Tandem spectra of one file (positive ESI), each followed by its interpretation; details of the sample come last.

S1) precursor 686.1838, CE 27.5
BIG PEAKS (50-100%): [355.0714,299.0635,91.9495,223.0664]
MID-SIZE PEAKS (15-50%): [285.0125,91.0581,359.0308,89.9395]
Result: Reads as siloxane background ion. Estimated probability 0.95. Eluted at 6.4 min.

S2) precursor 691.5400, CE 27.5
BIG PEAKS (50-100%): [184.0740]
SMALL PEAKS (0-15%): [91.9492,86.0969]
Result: Probably SM 32:1;O3, C37H75N2O7P, as [M+H]+. This scan alone may not settle the call. Estimated probability 0.75. Eluted at 6.4 min.
Peak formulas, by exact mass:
  86.0969 = C5H12N+
  184.0740 = C5H15NO4P+

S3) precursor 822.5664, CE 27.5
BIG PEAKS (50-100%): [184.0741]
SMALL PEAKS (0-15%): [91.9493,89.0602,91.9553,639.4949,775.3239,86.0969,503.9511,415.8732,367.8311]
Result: A weak lead: PC 38:6;O, C46H80NO9P, [M+H]+. Estimated probability 0.57. Eluted at 6.5 min.
Peak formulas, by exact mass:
  86.0969 = C5H12N+
  184.0741 = C5H15NO4P+

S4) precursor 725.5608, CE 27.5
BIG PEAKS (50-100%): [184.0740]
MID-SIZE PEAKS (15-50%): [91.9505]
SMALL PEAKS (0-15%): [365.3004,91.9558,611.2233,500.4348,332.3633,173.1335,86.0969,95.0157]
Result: A weak lead: SM 36:4;O2, C41H77N2O6P, [M+H]+. Estimated probability 0.59. Eluted at 6.4 min.
Peak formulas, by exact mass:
  86.0969 = C5H12N+
  173.1335 = C13H17+
  184.0740 = C5H15NO4P+

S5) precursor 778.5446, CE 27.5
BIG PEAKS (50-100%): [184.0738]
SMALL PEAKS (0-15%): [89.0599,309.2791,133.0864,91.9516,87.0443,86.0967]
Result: By mass alone: 89.0599 C4H9O2+, 87.0443 C4H7O2+. No formula scored well. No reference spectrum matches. The spectrum may be mixed. Eluted at 6.3 min.

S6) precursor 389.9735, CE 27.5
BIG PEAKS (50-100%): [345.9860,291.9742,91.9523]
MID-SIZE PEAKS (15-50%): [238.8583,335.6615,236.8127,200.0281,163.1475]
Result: Reads as inorganic or metal-containing ion. Estimated probability 0.65. Eluted at 6.4 min.

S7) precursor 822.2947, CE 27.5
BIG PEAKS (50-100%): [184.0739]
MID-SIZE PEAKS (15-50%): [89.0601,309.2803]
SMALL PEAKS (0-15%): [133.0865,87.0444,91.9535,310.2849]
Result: By mass alone: 89.0601 C4H9O2+, 87.0444 C4H7O2+. No formula scored well. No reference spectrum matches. The spectrum may be mixed. Eluted at 6.1 min.

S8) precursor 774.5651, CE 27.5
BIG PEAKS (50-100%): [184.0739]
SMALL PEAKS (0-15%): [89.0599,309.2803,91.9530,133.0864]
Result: Best ion formula, uncertain: C42H81NO9P+. Likely class: Glycerophospholipids. Estimated probability 0.71. Eluted at 6.3 min.
Peak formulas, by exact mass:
  184.0739 = C5H15NO4P+
  309.2803 = C20H37O2+

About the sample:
Source: Mus musculus
Mass spectrometer: Thermo Q Exactive Orbitrap
Material: blood plasma
Medium: control diet
Treatment: dimethyl fumarate
Sample: chromatography: Reversed phase; Thermo Acclaim C30 (150 x 2.1mm,3um); sample source: Plasma
Project: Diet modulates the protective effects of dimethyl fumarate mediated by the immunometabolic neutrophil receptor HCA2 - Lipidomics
